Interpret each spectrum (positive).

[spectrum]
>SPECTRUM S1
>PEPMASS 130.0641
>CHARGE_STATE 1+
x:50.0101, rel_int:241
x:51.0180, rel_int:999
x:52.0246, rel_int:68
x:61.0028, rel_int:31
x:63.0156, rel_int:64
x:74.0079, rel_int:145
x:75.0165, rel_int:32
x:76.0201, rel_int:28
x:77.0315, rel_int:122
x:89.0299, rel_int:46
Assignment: Best ion formula, uncertain: C9H8N+. Much of the strong signal is not assigned to this ion. Observed at 1.2 min.

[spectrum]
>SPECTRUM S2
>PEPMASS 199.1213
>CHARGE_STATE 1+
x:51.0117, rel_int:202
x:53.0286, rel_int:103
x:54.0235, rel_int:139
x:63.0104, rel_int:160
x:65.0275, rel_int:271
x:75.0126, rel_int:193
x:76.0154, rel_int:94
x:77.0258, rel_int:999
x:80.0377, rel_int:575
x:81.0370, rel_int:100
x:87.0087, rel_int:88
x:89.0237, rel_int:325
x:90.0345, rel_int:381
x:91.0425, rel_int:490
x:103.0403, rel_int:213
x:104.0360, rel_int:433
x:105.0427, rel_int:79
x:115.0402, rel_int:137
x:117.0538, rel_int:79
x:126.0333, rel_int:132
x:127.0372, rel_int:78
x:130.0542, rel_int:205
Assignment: Likely formula C13H14N2 ([M+H]+, ion C13H15N2+). This scan alone may not settle the call. Observed at 1.2 min.
Peak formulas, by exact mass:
  90.0345 = C6H4N+

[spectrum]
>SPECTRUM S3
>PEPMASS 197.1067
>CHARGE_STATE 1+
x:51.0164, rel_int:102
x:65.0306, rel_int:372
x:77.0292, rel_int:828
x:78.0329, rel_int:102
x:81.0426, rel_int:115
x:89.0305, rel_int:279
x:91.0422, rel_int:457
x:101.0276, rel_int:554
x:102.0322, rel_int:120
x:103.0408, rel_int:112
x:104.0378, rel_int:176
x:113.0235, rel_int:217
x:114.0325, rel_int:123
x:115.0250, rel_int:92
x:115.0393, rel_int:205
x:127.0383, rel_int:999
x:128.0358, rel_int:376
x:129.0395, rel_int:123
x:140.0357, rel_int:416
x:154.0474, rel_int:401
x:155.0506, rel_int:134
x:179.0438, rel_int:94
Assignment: Best ion formula, uncertain: C13H13N2+. This scan alone may not settle the call. Much of the strong signal is not assigned to this ion. Observed at 1.3 min.

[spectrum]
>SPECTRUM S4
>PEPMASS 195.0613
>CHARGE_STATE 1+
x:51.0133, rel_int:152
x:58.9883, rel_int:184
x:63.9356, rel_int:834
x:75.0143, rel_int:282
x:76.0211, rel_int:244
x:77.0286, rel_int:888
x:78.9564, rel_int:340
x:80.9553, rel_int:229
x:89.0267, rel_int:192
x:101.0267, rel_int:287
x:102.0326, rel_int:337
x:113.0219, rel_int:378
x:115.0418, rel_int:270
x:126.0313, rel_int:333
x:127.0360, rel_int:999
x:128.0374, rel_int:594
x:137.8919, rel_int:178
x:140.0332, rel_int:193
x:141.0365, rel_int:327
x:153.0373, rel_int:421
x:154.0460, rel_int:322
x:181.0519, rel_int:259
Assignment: Best ion formula, uncertain: C8H12NaO4+. Another ion of the same compound would help confirm this. Much of the strong signal is not assigned to this ion. Observed at 1.3 min.

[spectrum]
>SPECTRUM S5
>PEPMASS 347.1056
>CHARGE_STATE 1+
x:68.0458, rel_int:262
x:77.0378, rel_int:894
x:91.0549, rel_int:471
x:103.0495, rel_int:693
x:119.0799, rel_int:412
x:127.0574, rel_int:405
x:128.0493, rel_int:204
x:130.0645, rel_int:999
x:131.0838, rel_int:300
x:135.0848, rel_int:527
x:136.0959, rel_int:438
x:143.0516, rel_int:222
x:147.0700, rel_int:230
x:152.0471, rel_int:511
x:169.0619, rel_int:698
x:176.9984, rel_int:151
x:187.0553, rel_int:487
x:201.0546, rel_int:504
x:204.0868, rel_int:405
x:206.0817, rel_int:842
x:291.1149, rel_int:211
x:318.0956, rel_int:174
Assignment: Ranked ion formulas (unconfirmed): C17H19N2O4S+ 0.60. Top candidate: [M+H]+ of C17H18N2O4S. Assuming C17H19N2O4S+: main product ions: 291.1149 C15H19N2O2S+, 206.0817 C11H12NO3+, 201.0546 C12H9O3+, 176.9984 C9H5O2S+, 143.0516 C7H11OS+, 131.0838 C10H11+, 130.0645 C9H8N+, 128.0493 C9H6N+, 127.0574 C7H11S+, 119.0799 C4H11N2O2+, 103.0495 C3H7N2O2+, 91.0549 C7H7+, 77.0378 C6H5+. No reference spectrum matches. Observed at 1.3 min.

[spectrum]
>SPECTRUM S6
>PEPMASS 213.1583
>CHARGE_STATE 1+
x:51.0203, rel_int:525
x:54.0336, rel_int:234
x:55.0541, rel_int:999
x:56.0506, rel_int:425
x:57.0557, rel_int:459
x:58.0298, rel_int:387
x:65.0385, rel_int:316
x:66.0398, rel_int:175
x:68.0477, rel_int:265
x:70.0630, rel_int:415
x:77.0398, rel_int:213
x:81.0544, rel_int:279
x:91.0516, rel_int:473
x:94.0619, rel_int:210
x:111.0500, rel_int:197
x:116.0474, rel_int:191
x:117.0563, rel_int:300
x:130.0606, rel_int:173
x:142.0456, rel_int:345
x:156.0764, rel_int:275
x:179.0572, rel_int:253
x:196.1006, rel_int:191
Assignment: Ion formula C11H21N2O2+; adduct and structure open. This scan alone may not settle the call. Observed at 1.3 min.

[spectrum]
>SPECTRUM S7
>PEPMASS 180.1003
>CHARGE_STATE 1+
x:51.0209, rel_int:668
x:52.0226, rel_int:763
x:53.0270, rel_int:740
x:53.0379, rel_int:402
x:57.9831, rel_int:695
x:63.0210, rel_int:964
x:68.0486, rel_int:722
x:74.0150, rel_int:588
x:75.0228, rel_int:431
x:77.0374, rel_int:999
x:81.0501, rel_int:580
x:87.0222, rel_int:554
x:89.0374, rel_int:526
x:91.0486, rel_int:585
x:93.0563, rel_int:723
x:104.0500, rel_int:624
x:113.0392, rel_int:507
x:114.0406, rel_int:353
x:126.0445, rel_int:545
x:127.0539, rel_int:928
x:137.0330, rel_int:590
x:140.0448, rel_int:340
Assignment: Best ion formula, uncertain: C10H14NO2+. Observed at 1.3 min.
Peak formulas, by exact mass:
  53.0379 = C4H5+
  68.0486 = C4H6N+
  77.0374 = C6H5+
  89.0374 = C7H5+
  104.0500 = C7H6N+
  113.0392 = C9H5+
  127.0539 = C10H7+

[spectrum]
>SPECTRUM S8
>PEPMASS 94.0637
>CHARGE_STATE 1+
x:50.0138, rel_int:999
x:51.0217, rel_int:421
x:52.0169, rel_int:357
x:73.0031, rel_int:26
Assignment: Likely Aniline, Nc1ccccc1 (C6H7N, [M+H]+). Class: Benzene and substituted derivatives. Observed at 1.3 min.
Peak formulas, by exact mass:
  51.0217 = C4H3+
  52.0169 = C3H2N+
Possible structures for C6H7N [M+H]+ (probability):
  Aniline, Nc1ccccc1, p=86%
  other, p=14%

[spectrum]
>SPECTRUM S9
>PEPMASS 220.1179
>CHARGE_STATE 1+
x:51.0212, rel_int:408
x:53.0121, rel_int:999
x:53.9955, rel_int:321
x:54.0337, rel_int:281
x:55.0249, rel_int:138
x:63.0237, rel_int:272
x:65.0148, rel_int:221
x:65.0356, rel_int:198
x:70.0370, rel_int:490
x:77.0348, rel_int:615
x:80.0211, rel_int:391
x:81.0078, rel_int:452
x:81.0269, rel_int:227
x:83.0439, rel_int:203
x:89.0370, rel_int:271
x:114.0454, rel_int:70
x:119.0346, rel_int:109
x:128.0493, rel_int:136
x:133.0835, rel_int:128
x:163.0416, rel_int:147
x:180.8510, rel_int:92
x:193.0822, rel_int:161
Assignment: Best ion formula, uncertain: C10H14N5O+. This scan alone may not settle the call. Observed at 1.4 min.
Peak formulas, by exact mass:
  51.0212 = C4H3+
  53.0121 = C2HN2+
  54.0337 = C3H4N+
  63.0237 = C5H3+
  65.0148 = C3HN2+
  81.0078 = C3HN2O+
  89.0370 = C7H5+
  119.0346 = C5H3N4+

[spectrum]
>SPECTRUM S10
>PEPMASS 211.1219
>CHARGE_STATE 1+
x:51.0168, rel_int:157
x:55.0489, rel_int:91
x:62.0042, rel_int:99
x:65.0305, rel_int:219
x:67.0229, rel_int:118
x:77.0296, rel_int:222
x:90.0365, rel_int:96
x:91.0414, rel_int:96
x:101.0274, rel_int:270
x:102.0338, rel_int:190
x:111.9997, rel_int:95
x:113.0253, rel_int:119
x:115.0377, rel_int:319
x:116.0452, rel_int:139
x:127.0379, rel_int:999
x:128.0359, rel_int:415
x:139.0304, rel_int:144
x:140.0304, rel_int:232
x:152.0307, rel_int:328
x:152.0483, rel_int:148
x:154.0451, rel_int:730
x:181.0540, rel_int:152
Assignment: Ion formula C14H15N2+; adduct and structure open. This scan alone may not settle the call. Much of the strong signal is not assigned to this ion. Observed at 1.4 min.

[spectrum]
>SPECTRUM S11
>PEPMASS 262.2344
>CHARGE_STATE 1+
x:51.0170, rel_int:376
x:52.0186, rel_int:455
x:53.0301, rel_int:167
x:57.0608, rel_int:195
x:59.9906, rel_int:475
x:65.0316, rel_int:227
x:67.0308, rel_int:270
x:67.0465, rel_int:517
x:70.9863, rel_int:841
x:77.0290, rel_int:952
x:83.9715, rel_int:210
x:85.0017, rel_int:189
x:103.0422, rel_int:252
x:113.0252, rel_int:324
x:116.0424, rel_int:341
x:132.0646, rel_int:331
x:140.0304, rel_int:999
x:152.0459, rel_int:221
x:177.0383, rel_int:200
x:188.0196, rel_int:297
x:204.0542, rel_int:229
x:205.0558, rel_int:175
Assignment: Best ion formula, uncertain: C14H32NO3+. This scan alone may not settle the call. Much of the strong signal is not assigned to this ion. Observed at 1.4 min.

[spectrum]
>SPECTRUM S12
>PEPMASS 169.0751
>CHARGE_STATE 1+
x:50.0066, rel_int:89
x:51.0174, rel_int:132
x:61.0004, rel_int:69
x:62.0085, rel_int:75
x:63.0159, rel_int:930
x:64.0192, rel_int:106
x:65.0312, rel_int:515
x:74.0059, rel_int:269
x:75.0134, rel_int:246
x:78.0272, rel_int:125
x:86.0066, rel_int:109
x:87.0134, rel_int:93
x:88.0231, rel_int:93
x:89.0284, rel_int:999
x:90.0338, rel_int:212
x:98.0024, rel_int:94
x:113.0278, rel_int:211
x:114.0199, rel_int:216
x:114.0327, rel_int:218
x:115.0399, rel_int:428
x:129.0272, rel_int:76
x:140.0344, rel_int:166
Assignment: Ion formula C11H9N2+; adduct and structure open. This scan alone may not settle the call. Much of the strong signal is not assigned to this ion. Observed at 1.5 min.

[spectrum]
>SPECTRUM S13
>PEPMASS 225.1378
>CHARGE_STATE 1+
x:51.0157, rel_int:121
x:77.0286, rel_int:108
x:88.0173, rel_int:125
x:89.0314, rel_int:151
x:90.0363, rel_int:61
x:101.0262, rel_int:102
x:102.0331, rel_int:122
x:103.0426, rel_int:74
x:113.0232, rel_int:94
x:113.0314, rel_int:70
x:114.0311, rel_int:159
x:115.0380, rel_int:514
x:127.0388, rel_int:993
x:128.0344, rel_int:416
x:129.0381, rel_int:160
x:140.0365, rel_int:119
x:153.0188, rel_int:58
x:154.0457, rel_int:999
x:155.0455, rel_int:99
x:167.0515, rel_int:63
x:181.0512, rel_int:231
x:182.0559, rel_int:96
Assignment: Ion formula C15H17N2+; adduct and structure open. This scan alone may not settle the call. Much of the strong signal is not assigned to this ion. Observed at 1.5 min.

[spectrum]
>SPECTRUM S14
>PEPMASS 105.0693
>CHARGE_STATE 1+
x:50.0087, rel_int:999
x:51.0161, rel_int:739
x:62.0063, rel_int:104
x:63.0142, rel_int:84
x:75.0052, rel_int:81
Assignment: Ion formula C8H9+; adduct and structure open. Much of the strong signal is not assigned to this ion. Observed at 1.5 min.

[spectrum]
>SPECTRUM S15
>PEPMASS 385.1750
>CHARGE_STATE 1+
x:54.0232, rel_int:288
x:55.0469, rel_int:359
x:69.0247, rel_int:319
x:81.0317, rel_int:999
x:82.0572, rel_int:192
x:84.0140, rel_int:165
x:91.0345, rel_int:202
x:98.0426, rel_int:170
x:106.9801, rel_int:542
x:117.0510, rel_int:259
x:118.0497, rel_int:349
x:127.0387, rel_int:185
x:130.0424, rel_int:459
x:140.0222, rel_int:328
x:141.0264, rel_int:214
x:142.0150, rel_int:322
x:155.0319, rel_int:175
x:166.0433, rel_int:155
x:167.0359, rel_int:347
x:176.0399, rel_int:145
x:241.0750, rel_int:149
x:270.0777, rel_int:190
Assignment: Best ion formula, uncertain: C21H25N2O5+. Observed at 1.5 min.
Peak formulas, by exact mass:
  81.0317 = C5H5O+
  118.0497 = C4H8NO3+
  127.0387 = C6H7O3+
  155.0319 = C7H7O4+

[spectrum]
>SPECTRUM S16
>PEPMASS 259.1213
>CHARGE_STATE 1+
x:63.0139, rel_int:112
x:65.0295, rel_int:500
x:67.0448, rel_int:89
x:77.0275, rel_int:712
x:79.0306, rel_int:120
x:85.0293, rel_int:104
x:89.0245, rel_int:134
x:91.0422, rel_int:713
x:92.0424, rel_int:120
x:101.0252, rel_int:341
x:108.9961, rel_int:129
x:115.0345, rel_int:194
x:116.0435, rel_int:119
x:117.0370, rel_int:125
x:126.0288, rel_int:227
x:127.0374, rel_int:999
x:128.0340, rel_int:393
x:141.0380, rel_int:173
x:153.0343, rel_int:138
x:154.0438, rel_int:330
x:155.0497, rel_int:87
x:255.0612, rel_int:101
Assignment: Ion formula C18H15N2+; adduct and structure open. This scan alone may not settle the call. Much of the strong signal is not assigned to this ion. Observed at 1.6 min.

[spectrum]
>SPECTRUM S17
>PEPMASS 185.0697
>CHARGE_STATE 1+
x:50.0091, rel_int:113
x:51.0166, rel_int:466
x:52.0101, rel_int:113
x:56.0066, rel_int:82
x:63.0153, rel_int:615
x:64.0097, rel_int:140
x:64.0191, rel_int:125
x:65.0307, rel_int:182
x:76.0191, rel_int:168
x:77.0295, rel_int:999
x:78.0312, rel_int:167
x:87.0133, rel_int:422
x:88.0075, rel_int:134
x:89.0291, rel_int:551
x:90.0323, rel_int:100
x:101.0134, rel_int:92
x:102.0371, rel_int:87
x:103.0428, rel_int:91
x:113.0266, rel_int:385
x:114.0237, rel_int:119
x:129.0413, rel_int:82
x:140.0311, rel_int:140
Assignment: Ion formula C11H9N2O+; adduct and structure open. This scan alone may not settle the call. Much of the strong signal is not assigned to this ion. Observed at 1.6 min.

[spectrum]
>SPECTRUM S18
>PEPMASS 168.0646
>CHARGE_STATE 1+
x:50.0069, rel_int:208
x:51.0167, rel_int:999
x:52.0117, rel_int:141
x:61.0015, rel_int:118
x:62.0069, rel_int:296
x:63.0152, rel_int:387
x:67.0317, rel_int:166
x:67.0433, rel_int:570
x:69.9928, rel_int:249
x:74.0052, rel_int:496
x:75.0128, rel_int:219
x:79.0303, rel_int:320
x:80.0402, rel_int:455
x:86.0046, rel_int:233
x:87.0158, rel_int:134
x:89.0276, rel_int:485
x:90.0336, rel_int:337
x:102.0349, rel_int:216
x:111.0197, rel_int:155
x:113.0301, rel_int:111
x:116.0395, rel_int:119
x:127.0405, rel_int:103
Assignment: Best ion formula, uncertain: C8H10NO3+. Much of the strong signal is not assigned to this ion. Observed at 1.6 min.

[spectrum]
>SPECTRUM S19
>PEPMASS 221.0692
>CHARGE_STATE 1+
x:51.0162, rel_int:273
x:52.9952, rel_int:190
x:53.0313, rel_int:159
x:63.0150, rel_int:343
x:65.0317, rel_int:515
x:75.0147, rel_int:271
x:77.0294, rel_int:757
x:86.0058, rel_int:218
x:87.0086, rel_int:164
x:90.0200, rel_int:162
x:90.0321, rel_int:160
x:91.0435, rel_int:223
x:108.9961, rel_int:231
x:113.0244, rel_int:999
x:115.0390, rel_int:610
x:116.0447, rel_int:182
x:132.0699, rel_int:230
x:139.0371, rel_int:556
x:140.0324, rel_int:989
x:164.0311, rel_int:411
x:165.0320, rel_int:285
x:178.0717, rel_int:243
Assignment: Ion formula C14H9N2O+; adduct and structure open. This scan alone may not settle the call. Much of the strong signal is not assigned to this ion. Observed at 1.6 min.

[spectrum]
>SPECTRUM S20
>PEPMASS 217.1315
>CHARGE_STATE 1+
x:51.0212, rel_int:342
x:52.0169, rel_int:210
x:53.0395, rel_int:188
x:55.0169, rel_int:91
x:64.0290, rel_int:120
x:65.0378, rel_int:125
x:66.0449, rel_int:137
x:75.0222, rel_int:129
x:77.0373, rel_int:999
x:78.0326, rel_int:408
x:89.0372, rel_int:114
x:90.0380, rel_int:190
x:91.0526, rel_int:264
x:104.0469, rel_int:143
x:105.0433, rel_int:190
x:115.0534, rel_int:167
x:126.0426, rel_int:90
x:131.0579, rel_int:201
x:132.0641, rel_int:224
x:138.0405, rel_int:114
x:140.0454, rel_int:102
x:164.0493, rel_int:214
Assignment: Fragments with one fitting formula: 55.0169 C3H3O+, 53.0395 C4H5+, 52.0169 C3H2N+. Ranked ion formulas (unconfirmed): C13H17N2O+ 0.37. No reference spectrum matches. Observed at 1.6 min.

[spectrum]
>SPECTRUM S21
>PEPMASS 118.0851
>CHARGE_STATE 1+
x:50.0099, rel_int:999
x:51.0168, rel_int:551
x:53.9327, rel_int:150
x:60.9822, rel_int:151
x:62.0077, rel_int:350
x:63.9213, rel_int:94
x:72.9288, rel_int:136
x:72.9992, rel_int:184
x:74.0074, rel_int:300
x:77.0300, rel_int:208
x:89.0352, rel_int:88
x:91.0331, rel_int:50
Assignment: Ion formula C5H12NO2+; adduct and structure open. This scan alone may not settle the call. Much of the strong signal is not assigned to this ion. Observed at 1.7 min.

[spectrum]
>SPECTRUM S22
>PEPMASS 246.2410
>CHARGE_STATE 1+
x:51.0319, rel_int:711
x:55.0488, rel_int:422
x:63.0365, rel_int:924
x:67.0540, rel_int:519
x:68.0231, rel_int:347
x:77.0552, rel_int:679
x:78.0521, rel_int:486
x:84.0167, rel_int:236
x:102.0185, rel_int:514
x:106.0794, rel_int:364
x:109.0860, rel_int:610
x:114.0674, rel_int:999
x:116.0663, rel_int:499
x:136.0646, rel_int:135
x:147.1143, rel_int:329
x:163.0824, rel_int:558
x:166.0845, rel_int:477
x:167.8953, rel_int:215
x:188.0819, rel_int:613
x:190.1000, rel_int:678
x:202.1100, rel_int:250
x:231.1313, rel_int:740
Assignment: Best ion formula, uncertain: C14H32NO2+. This scan alone may not settle the call. Much of the strong signal is not assigned to this ion. Observed at 1.7 min.

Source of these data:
Sample origin: Antarctic bacteria
Instrument: Agilent QTOF
Study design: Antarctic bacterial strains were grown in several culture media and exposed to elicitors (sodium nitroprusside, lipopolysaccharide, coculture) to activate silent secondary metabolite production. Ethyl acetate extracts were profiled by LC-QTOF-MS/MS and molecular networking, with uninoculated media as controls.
Treatment: lipopolysaccharide (LPS)
Medium: M2
Title: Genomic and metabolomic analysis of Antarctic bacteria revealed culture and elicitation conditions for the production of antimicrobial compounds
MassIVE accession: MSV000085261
